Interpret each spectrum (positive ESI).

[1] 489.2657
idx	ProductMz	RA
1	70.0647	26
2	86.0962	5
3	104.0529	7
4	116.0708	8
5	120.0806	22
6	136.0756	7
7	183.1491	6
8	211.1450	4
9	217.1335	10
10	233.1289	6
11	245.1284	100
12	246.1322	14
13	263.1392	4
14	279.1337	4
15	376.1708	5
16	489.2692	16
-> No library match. No confident formula. Low-mass fragments fit 116.0708 C5H10NO2+, 86.0962 C5H12N+, 70.0647 C4H8N+. Possible markers: 70.0647 (proline immonium). RT 4.0 min.

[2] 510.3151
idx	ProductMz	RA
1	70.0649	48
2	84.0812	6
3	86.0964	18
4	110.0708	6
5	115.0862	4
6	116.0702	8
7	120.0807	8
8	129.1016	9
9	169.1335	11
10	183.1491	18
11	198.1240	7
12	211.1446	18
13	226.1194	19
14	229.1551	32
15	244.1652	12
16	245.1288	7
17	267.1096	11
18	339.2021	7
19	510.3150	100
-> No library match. No confident formula. Low-mass fragments fit 116.0702 C5H10NO2+, 115.0862 C5H11N2O+, 86.0964 C5H12N+, 84.0812 C5H10N+, 70.0649 C4H8N+. Possible markers: 86.0964 (leucine or isoleucine immonium), 70.0649 (proline immonium). RT 4.0 min.

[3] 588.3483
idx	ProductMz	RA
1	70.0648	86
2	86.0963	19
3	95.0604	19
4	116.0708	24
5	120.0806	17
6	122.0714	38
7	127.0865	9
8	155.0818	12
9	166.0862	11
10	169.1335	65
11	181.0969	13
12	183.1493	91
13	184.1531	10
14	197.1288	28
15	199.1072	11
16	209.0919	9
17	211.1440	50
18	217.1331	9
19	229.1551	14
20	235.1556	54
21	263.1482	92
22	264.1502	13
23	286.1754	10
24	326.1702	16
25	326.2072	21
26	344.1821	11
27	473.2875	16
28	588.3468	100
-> Ion C29H46N7O6+, likely [M+H]+ of C29H45N7O6; structure open. RT 4.0 min.
Fragment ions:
588.3468: C29H46N7O6+ (precursor)
235.1556: C12H19N4O+
229.1551: C11H21N2O3+
217.1331: C13H17N2O+
209.0919: C10H13N2O3+
199.1072: C9H15N2O3+
197.1288: C10H17N2O2+
181.0969: C9H13N2O2+
169.1335: C9H17N2O+
166.0862: C9H12NO2+
155.0818: C7H11N2O2+
127.0865: C6H11N2O+
122.0714: C6H8N3+
116.0708: C5H10NO2+
95.0604: C5H7N2+
86.0963: C5H12N+
70.0648: C4H8N+

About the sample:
Species: Burkholderia
Acquired on: impact
Sample: strain: Burkholderia multivorans ATCC 17616; time: 24 h; extract: solid-phase extraction; medium: LB
Data set: Burkholderia trimethoprim LB
